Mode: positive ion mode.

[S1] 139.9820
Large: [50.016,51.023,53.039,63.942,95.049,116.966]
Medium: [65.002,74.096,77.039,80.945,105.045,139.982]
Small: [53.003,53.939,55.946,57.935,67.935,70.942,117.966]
Formula: undetermined. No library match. Retention time: 206 s.

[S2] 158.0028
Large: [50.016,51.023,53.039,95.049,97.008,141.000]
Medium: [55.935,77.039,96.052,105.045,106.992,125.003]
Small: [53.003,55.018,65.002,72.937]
Formula: undetermined. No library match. Retention time: 203 s.

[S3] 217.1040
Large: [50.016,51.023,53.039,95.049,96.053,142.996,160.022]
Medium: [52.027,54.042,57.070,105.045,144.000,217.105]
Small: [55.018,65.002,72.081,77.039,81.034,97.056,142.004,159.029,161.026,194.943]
Ion formula probably C8H18NaO5+. This ion alone may not settle the call. Estimated probability 0.74. Retention time: 202 s.

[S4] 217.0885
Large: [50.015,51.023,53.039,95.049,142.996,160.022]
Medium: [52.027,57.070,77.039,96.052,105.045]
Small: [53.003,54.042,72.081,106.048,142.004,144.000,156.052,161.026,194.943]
Fragments with one fitting formula: 95.049 C6H7O+, 57.070 C4H9+, 53.039 C4H5+, 51.023 C4H3+. Formula: undetermined. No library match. Retention time: 204 s.

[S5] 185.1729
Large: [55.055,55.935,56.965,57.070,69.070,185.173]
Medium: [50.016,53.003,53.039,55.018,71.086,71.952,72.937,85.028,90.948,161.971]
Ion formula C11H22NO+; adduct and structure open. What was isolated is the M+1 isotope of that ion. Estimated probability 0.91. Retention time: 206 s.

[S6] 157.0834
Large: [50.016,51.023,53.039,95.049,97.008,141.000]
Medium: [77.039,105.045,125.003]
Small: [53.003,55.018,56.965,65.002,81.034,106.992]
Ion formula probably C6H14NaO3+. This spectrum alone may not be enough to confirm it. Retention time: 201 s.

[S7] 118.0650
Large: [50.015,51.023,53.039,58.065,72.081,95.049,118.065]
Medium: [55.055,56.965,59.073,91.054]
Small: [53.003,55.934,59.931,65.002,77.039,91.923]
Losses from the precursor: HCN to 91.054. Fragment formulas: 53.039 C4H5+, 51.023 C4H3+. Ion formula C8H8N+; adduct and structure open. Retention time: 207 s.

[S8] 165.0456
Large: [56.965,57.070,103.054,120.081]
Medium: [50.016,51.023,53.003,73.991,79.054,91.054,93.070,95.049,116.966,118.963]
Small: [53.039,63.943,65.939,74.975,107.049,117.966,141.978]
Fragments with one fitting formula: 103.054 C8H7+, 91.054 C7H7+, 79.054 C6H7+, 51.023 C4H3+. Formula: undetermined. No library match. Retention time: 207 s.

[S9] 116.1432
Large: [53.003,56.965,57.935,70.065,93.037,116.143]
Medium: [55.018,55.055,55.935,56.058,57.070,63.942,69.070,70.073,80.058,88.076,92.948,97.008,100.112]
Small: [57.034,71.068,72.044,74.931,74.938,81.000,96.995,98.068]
Losses from the precursor: C3H9N to 57.070. Fragments with one fitting formula: 100.112 C6H14N+, 57.070 C4H9+. Formula: undetermined. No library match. Retention time: 202 s.

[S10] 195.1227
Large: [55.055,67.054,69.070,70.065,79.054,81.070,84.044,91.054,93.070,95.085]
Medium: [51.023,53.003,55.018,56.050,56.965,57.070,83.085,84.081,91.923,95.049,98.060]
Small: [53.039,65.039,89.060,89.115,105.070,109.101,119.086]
Fragments with one fitting formula: 98.060 C5H8NO+, 84.081 C5H10N+, 84.044 C4H6NO+, 70.065 C4H8N+, 56.050 C3H6N+. Formula: undetermined. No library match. Retention time: 205 s.

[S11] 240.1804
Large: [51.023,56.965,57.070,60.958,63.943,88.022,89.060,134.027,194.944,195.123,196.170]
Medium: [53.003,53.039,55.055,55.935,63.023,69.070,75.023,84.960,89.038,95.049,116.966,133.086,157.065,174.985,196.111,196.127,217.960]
Losses from the precursor: C2H7N to 195.123. Ion formula probably C10H26NO5+. This spectrum alone may not be enough to confirm it. Retention time: 204 s.

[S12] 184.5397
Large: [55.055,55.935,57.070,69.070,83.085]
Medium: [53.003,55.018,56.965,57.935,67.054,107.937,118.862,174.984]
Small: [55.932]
Formula: undetermined. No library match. Retention time: 206 s.

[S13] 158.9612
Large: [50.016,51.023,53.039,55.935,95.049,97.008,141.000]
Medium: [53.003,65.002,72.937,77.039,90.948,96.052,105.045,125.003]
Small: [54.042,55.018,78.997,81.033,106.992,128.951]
Reads as iron adduct ion (FeC3H5NO3+). This scan alone may not settle the call. Estimated probability 0.95. Retention time: 203 s.

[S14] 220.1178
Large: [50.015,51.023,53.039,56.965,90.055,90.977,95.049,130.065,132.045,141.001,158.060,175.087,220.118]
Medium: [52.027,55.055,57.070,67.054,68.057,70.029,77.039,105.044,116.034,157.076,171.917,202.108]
Losses from the precursor: H2O to 202.108. Peaks explained: 132.045 C8H6NO+, 130.065 C9H8N+, 95.049 C6H7O+, 90.055 C3H8NO2+, 53.039 C4H5+, 51.023 C4H3+. [M+H]+ of C9H17NO5, probably pantothenic acid, CC(C)(CO)C(O)C(=O)NCCC(=O)O. Estimated probability 0.74. Retention time: 205 s.
Ranked candidates for C9H17NO5 [M+H]+: pantothenic acid, CC(C)(CO)C(O)C(=O)NCCC(=O)O: 0.74; CC(C)(CO)C(O)C(=O)OCCC(N)=O: 0.07; 3-[(2,5-dihydroxy-4-methylpentanoyl)amino]propanoic acid, CC(CO)CC(O)C(=O)NCCC(=O)O: 0.04; 3-[(2,4-dihydroxy-4-methylpentanoyl)amino]propanoic acid, CC(C)(O)CC(O)C(=O)NCCC(=O)O: 0.03; none of these: 0.12

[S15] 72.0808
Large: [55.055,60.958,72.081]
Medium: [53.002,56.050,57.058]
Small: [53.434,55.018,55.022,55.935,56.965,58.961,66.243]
Losses from the precursor: NH3 to 55.055. Peaks explained: 56.050 C3H6N+, 55.055 C4H7+. Ion C4H10N+, likely [M+H]+ of C4H9N; structure open. Estimated probability 0.99. Retention time: 206 s.
Ranked candidates for C4H9N [M+H]+: Pyrrolidine, C1CCNC1: 0.12; 2,3-dimethylaziridine, CC1NC1C: 0.04; 2,2-dimethylaziridine, CC1(C)CN1: 0.04; butan-2-imine, CCC(C)=N: 0.03; none of these: 0.77

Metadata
Organism: Homo sapiens
MS platform: Q Exactive
Run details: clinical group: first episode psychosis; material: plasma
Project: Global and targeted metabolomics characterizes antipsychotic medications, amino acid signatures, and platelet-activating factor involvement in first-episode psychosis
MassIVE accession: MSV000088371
